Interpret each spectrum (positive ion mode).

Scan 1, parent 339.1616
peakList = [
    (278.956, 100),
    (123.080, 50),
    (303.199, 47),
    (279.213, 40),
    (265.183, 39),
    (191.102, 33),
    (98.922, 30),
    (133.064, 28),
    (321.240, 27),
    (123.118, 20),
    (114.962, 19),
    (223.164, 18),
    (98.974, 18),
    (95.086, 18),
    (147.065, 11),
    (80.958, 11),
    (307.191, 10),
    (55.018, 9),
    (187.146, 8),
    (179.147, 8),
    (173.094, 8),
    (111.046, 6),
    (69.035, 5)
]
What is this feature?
Fragments with one fitting formula: 95.086 C7H11+, 55.018 C3H3O+. No formula scored well. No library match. Elutes at 0.5 min.

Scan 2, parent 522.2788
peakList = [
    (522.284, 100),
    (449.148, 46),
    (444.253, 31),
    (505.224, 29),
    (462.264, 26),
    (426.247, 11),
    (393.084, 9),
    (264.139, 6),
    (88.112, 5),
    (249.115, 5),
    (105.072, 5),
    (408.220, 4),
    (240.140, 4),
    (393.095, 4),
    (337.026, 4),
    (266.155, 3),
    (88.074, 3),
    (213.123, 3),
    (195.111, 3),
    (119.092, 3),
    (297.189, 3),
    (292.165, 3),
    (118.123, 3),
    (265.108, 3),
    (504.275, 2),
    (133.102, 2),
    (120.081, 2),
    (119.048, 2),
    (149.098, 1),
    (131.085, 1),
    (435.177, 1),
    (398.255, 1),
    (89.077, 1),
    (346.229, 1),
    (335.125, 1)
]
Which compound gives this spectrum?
Fragments with one fitting formula: 118.123 C6H16NO+, 88.112 C5H14N+, 88.074 C4H10NO+. No formula scored well. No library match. Elutes at 1.0 min.

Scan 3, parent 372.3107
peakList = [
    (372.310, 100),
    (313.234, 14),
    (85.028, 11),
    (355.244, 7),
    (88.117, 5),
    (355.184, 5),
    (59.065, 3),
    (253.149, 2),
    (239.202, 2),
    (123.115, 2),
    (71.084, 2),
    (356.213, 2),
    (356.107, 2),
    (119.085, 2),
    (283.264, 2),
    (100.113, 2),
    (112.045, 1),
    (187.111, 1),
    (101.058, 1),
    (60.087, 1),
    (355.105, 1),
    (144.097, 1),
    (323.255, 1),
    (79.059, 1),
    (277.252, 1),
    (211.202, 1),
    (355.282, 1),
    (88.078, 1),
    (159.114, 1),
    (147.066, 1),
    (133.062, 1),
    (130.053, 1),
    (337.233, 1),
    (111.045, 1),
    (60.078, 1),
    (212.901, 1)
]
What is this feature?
The ion is C21H42NO4+. Elutes at 1.2 min.

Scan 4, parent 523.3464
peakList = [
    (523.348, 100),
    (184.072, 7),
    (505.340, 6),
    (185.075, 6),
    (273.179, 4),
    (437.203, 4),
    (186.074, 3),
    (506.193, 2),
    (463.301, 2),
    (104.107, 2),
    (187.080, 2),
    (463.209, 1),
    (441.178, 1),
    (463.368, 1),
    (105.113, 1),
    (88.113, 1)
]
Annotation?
Fragments with one fitting formula: 105.113 C3H13N4+, 104.107 C5H14NO+, 88.113 C5H14N+. Possible markers: 104.107 (choline). No formula scored well. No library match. Elutes at 1.5 min.

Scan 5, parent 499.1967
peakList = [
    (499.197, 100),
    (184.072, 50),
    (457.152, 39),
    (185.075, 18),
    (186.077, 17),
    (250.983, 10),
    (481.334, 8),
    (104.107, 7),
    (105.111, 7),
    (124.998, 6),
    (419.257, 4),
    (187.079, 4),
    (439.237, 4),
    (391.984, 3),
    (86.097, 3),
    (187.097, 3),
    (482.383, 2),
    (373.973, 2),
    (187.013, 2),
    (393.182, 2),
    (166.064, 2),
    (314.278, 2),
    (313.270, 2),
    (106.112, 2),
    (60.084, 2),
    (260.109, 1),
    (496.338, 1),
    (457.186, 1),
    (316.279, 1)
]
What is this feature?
Fragments with one fitting formula: 104.107 C5H14NO+, 86.097 C5H12N+. No formula scored well. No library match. Elutes at 1.6 min.

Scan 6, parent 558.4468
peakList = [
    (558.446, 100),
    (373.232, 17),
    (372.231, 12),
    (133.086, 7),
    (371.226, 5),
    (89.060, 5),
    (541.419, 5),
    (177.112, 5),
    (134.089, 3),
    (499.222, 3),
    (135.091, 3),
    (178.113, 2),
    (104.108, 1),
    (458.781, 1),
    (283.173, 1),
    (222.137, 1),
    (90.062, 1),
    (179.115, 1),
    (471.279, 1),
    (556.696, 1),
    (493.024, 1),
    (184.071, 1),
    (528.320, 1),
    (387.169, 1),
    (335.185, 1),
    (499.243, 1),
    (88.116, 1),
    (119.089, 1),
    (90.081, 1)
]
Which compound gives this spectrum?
Mass differences fit NH3 to 541.419. Fragments with one fitting formula: 135.091 C8H11N2+, 89.060 C4H9O2+. Possible markers: 89.060 (polyethylene glycol unit). No formula scored well. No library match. Elutes at 1.6 min.

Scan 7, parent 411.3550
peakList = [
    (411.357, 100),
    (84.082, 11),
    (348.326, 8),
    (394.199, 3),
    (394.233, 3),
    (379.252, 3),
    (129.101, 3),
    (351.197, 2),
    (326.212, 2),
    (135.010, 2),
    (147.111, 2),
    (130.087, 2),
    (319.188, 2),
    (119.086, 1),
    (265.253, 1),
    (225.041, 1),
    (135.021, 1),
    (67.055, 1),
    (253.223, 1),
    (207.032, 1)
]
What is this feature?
Fragments with one fitting formula: 119.086 C9H11+, 67.055 C5H7+. No formula scored well. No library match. Elutes at 1.9 min.

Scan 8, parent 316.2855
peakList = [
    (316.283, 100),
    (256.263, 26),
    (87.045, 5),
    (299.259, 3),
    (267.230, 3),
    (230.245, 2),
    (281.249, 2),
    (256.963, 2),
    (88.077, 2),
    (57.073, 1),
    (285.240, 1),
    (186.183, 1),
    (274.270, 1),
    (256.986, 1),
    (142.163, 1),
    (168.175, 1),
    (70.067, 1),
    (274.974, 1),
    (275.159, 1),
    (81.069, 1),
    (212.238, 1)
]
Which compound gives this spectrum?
Mass differences fit NH3 to 299.259, C2H4O2 to 256.263. Ranked ion formulas (unconfirmed): C18H38NO3+ (42% of fragment height). Assuming C18H38NO3+: assigned ions: 299.259 C18H35O3+, 285.240 C17H33O3+, 267.230 C17H31O2+, 256.263 C16H34NO+. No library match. Elutes at 2.0 min.

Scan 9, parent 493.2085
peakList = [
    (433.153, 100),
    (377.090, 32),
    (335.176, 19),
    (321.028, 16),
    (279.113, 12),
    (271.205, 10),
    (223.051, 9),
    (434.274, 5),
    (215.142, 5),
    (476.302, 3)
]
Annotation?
Ranked ion formulas (unconfirmed): C26H29N4O6+ (86% of fragment height). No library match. Elutes at 2.2 min.

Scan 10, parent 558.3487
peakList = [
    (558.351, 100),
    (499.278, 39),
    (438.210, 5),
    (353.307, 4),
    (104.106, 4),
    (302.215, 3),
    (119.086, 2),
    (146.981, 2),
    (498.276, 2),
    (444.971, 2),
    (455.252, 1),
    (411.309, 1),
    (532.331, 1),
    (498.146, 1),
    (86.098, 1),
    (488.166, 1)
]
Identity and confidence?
A weak lead: LPC 19:1, C27H54NO7P, [M+Na]+. Estimated probability 0.68. Elutes at 2.2 min.
Annotated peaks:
104.106 C5H14NO+
119.086 C9H11+
146.981 C2H5NaO4P+
353.307 C25H39N+•
499.278 C24H45NaO7P+ loss of C3H9N
558.351 C27H54NNaO7P+ (precursor)

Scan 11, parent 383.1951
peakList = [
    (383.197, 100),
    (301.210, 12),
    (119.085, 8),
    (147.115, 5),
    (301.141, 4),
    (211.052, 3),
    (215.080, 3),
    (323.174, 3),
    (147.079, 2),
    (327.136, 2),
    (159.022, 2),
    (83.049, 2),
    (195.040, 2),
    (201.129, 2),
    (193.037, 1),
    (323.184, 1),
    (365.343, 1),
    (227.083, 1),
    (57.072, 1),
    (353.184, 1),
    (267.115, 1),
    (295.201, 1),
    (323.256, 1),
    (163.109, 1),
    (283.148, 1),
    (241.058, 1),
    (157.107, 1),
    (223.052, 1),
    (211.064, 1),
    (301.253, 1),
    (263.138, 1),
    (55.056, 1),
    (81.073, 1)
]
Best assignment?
Mass differences fit C2H4O2 to 323.174. Fragments with one fitting formula: 119.085 C9H11+, 83.049 C5H7O+. No formula scored well. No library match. Elutes at 2.2 min.

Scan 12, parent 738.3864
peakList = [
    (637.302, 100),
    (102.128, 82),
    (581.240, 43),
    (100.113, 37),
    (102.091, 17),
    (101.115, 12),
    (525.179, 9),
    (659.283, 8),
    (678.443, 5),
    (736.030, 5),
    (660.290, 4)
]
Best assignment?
Fragments with one fitting formula: 102.128 C6H16N+, 100.113 C6H14N+. No formula scored well. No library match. Elutes at 2.7 min.

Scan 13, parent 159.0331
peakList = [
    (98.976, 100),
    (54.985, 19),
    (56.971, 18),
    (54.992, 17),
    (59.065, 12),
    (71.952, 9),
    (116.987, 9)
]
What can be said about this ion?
Likely inorganic or metal-containing ion. Estimated probability 0.80. Elutes at 2.9 min.

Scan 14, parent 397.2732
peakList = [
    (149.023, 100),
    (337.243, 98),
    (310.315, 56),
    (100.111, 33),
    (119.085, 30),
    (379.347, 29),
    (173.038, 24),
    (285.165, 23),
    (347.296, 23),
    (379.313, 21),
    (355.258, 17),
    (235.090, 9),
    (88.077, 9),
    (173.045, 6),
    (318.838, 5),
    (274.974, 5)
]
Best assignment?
Fragments with one fitting formula: 119.085 C9H11+, 100.111 C6H14N+. No formula scored well. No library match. Elutes at 3.8 min.

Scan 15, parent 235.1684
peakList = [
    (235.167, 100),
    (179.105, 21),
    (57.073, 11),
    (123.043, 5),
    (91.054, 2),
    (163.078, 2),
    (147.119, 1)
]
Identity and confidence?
Tentatively 3,5-Ditert-butyl-4-hydroxybenzaldehyde, CC(C)(C)c1cc(C=O)cc(C(C)(C)C)c1O or a related isomer (C15H22O2, [M+H]+). Estimated probability 0.58. Elutes at 5.3 min.
Annotated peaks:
91.054 C7H7+
123.043 C7H7O2+
179.105 C11H15O2+ loss of C4H8
235.167 C15H23O2+ (precursor)
Chance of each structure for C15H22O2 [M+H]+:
3,5-Ditert-butyl-4-hydroxybenzaldehyde, CC(C)(C)c1cc(C=O)cc(C(C)(C)C)c1O, p=0.44
3,5-Di-tert-butylsalicylaldehyde, CC(C)(C)c1cc(C=O)c(O)c(C(C)(C)C)c1, p=0.06
none of these, p=0.50

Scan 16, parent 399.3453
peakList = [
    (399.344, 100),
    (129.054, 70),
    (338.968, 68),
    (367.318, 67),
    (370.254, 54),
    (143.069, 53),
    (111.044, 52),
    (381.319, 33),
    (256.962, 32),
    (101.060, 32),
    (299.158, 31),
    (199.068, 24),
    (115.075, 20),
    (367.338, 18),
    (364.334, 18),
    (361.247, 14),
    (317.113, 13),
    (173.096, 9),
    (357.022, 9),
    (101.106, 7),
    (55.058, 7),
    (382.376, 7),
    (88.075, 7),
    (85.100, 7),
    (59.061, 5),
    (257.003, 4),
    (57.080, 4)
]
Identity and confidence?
Tentatively 6-O-heptadecyl 1-O-methyl hexanedioate, CCCCCCCCCCCCCCCCCOC(=O)CCCCC(=O)OC or a related isomer (C24H46O4, [M+H]+). Elutes at 5.4 min.

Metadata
Organism or sample type: Ovis aries
Dose: high
Material: plasma
Treatment: gestational BPA
Data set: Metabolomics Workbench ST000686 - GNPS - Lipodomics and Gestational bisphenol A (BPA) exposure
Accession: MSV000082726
